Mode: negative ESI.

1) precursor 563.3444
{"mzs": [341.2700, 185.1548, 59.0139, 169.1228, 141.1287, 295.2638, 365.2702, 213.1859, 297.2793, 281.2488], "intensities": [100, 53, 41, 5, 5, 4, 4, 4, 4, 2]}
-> Ranked ion formulas (unconfirmed): C28H51O11-, score 0.84; C29H47N4O7-, score 0.15. If C28H51O11-: fragments: 341.2700 C20H37O4-, 185.1548 C11H21O2-, 169.1228 C10H17O2-, 59.0139 C2H3O2-. CE 27.5.

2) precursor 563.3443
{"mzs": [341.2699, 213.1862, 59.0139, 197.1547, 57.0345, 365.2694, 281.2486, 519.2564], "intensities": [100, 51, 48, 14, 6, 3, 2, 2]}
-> Peaks explained: 341.2699 C20H37O4-, 213.1862 C13H25O2-, 197.1547 C12H21O2-, 59.0139 C2H3O2-, 57.0345 C3H5O-. Ion formula probably C28H51O11-. Estimated probability 0.77. CE 27.5.

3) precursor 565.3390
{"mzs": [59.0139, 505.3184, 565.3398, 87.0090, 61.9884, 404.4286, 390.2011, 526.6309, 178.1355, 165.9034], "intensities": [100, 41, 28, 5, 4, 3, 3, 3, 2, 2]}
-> Neutral losses: C2H4O2 to 505.3184. Small ions: 59.0139 C2H3O2-. CE 27.5.

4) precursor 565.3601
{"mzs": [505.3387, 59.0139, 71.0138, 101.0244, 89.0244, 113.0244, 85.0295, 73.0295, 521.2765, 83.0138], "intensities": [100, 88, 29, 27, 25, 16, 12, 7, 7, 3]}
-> Neutral losses: C2H4O2 to 505.3387. Ranked ion formulas (unconfirmed): C28H53O11-, score 0.73; C29H49N4O7-, score 0.26. If C28H53O11-: peaks explained: 505.3387 C26H49O9-, 113.0244 C5H5O3-, 101.0244 C4H5O3-, 89.0244 C3H5O3-, 71.0138 C3H3O2-, 59.0139 C2H3O2-. CE 27.5.

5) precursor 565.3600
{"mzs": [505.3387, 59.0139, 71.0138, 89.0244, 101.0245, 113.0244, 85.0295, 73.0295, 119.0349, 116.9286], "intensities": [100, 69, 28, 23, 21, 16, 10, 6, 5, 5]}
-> Neutral losses: C2H4O2 to 505.3387. Ranked ion formulas (unconfirmed): C28H53O11-, score 0.88. If C28H53O11-: fragments: 505.3387 C26H49O9-, 113.0244 C5H5O3-, 101.0245 C4H5O3-, 89.0244 C3H5O3-, 71.0138 C3H3O2-, 59.0139 C2H3O2-. CE 27.5.

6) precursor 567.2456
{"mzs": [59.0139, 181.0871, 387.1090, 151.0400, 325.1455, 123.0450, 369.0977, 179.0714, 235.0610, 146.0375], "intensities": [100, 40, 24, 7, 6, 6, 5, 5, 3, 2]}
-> Small ions: 123.0450 C7H7O2-, 59.0139 C2H3O2-. CE 27.5.

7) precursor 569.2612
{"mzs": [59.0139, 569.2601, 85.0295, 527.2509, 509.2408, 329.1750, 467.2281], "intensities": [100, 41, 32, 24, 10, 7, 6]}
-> Neutral losses: C2H2O to 527.2509, C2H4O2 to 509.2408. Main product ions: 527.2509 C26H39O11-, 509.2408 C26H37O10-, 85.0295 C4H5O2-, 59.0139 C2H3O2-. Ion formula probably C28H41O12-. Estimated probability 0.87. CE 27.5.

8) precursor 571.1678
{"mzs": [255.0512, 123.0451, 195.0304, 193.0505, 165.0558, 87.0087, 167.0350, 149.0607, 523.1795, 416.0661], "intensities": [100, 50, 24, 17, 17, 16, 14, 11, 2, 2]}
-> Ranked ion formulas (unconfirmed): C25H31O15-, score 0.86. If C25H31O15-: assigned ions: 255.0512 C11H11O7-, 123.0451 C7H7O2-. CE 27.5.

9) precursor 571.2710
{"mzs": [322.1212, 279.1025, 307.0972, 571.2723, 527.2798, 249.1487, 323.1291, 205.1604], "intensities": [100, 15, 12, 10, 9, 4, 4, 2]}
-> Ranked ion formulas (unconfirmed): C35H39O7-, score 0.78. The first would be C35H40O7 as [M-H]-. If C35H39O7-: peaks explained: 527.2798 C34H39O5-, 307.0972 C19H15O4-, 279.1025 C18H15O3-. CE 27.5.

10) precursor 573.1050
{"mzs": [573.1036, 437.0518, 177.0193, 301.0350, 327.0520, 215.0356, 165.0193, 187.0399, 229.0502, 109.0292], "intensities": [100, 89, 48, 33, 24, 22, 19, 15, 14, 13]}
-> Small ions: 109.0292 C6H5O2-. CE 27.5.

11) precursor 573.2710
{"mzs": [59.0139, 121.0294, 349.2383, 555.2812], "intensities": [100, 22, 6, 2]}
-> Main product ions: 349.2383 C21H33O4-, 121.0294 C7H5O2-, 59.0139 C2H3O2-. Likely formula C31H42O10 ([M-H]-, ion C31H41O10-). Estimated probability 0.73. CE 27.5.
Possible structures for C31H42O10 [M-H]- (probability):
  0.11 CC(=O)OC1CC(O)C(C)=CC2C(OC(=O)c3ccccc3)C(C)C(O)C2(OC(C)=O)C(O)C(C)(O)C=CC1(C)C
  0.89 not listed

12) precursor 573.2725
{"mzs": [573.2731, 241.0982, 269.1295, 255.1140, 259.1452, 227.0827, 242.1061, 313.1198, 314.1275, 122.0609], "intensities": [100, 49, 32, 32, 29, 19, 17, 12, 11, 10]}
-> Small ions: 122.0609 C7H8NO-. Ranked ion formulas (unconfirmed): C32H37N4O6-, score 0.09. CE 27.5.

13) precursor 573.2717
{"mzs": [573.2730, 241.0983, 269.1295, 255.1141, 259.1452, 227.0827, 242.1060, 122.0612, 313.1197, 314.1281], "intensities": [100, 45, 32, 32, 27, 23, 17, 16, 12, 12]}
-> Small ions: 122.0612 C7H8NO-. Ranked ion formulas (unconfirmed): C32H37N4O6-, score 0.25. CE 27.5.

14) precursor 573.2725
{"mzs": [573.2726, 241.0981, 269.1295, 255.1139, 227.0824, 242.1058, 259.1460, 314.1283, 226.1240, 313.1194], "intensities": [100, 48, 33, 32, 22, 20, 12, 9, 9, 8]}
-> Unassigned. CE 27.5.

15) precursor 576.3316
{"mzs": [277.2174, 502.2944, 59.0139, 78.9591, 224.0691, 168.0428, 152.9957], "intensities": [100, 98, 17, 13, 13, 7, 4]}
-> Fragment formulas: 502.2944 C25H45NO7P-, 277.2174 C18H29O2-, 224.0691 C7H15NO5P-, 168.0428 C4H11NO4P-, 78.9591 O3P-, 59.0139 C2H3O2-. Likely formula C26H48NO7P ([M+CH3COO]-, ion C28H51NO9P-). Likely class: Glycerophospholipids. Estimated probability 0.85. CE 27.5.

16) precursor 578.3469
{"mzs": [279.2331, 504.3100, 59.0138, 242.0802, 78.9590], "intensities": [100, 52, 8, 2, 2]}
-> Main product ions: 504.3100 C25H47NO7P-, 279.2331 C18H31O2-, 59.0138 C2H3O2-. Likely the lipid LPC 18:2 (C26H50NO7P, [M+CH3COO]-). Estimated probability 0.87. CE 27.5.

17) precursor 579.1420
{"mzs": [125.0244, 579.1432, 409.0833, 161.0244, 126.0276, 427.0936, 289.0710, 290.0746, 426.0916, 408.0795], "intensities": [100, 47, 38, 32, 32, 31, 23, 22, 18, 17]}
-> Small ions: 125.0244 C6H5O3-. CE 27.5.

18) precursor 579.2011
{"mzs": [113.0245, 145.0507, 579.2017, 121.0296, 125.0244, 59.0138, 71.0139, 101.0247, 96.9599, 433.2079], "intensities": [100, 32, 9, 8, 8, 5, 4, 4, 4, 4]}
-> Small ions: 145.0507 C6H9O4-, 125.0244 C6H5O3-, 113.0245 C5H5O3-. Often a marker: 113.0245 (hexuronic acid or hexose fragment); isomers are possible. Ranked ion formulas (unconfirmed): C35H31O8-, score 0.13. CE 27.5.

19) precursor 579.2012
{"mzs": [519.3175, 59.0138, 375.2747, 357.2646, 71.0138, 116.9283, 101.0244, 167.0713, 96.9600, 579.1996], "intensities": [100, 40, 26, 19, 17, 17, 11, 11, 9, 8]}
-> Small ions: 101.0244 C4H5O3-, 71.0138 C3H3O2-, 59.0138 C2H3O2-. CE 27.5.

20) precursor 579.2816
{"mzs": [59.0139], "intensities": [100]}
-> Ion formula probably C30H43O11-. Estimated probability 0.79. CE 27.5.

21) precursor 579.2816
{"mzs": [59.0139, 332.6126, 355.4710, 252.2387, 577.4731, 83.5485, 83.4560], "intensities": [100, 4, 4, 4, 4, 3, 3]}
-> Ion formula probably C30H43O11-. Estimated probability 0.87. CE 27.5.

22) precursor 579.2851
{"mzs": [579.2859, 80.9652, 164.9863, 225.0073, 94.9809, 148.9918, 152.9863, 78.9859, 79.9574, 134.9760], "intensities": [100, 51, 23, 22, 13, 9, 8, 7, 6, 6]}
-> Fragments: 225.0073 C6H9O7S-, 164.9863 C4H5O5S-, 80.9652 HO3S-. Likely the lipid SQMG 18:2 (C27H48O11S, [M-H]-). Estimated probability 0.85. CE 27.5.

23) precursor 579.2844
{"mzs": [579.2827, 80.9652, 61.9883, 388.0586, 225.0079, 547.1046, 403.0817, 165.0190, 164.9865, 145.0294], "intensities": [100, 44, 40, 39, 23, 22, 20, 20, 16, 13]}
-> Main product ions: 225.0079 C6H9O7S-, 165.0190 C8H5O4-, 164.9865 C4H5O5S-, 80.9652 HO3S-. Ion formula probably C27H47O11S-. CE 27.5.

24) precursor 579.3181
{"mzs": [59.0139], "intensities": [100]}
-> Likely formula C31H48O10 ([M-H]-, ion C31H47O10-). Estimated probability 0.72. CE 27.5.

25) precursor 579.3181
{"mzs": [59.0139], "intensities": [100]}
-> Ion formula probably C31H47O10-. Estimated probability 0.87. CE 27.5.

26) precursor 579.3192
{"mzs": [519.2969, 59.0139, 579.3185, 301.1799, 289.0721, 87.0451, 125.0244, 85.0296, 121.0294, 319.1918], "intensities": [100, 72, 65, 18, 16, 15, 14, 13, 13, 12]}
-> Ion formula probably C31H47O10-. Estimated probability 0.69. CE 27.5.

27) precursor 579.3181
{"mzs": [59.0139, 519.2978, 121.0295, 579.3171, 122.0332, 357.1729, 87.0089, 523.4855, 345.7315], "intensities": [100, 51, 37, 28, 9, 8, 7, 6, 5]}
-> Neutral losses: C2H4O2 to 519.2978. Fragment formulas: 519.2978 C29H43O8-, 121.0295 C7H5O2-, 87.0089 C3H3O3-, 59.0139 C2H3O2-. Ion formula probably C31H47O10-. Estimated probability 0.87. CE 27.5.

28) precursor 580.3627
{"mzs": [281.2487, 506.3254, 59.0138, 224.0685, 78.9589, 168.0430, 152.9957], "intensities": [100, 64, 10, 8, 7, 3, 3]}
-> Assigned ions: 506.3254 C25H49NO7P-, 281.2487 C18H33O2-, 224.0685 C7H15NO5P-, 59.0138 C2H3O2-. A weak lead: LPC 18:1, C26H52NO7P, [M+CH3COO]-. Estimated probability 0.58. CE 27.5.

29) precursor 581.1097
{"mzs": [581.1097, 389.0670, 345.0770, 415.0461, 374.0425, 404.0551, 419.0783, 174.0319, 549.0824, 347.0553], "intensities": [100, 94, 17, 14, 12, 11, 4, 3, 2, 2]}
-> Assigned ions: 389.0670 C22H13O7-, 345.0770 C21H13O5-. Likely formula C32H22O11 ([M-H]-, ion C32H21O11-). Estimated probability 0.82. CE 27.5.

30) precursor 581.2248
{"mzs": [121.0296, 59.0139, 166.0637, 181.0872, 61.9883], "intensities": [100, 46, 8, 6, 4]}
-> Fragments: 181.0872 C10H13O3-, 121.0296 C7H5O2-, 59.0139 C2H3O2-. Ion formula probably C28H37O13-. Estimated probability 0.83. CE 27.5.

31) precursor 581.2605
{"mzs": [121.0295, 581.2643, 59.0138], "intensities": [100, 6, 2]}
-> Ion formula probably C29H41O12-. Estimated probability 0.84. CE 27.5.

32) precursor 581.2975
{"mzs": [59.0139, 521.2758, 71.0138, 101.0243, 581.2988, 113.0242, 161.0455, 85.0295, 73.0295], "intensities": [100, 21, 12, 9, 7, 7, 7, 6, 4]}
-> Neutral losses: C2H4O2 to 521.2758. Main product ions: 521.2758 C28H41O9-, 71.0138 C3H3O2-, 59.0139 C2H3O2-. Ion formula probably C30H45O11-. Estimated probability 0.84. CE 27.5.

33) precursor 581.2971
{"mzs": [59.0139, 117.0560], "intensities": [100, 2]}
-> Ion formula probably C30H45O11-. Estimated probability 0.69. CE 27.5.

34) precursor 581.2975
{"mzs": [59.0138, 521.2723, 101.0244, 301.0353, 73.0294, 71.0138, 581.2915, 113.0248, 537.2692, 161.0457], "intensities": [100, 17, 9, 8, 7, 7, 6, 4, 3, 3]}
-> Assigned ions: 301.0353 C15H9O7-, 101.0244 C4H5O3-, 59.0138 C2H3O2-. Ion formula probably C30H45O11-. Estimated probability 0.84. CE 27.5.

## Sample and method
Source given for the study: Taxus wallichiana var. chinensis
Instrument: Q Exactive
Study: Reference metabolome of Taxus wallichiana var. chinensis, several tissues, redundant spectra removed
